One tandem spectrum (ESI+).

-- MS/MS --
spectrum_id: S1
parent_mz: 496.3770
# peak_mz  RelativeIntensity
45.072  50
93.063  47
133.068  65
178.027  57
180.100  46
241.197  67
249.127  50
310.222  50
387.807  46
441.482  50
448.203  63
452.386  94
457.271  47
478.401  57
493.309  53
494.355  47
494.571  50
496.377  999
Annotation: Best ion formula, uncertain: C25H55NO6P+. This scan alone may not settle the call. RT 7.4 min.

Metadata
Organism: Homo sapiens
Acquired on: maXis
Sample: material: sputum; method: C18 reversed-phase, positive ESI, maXis qTOF
Data set: Cross Sectional CF Sputum Samples
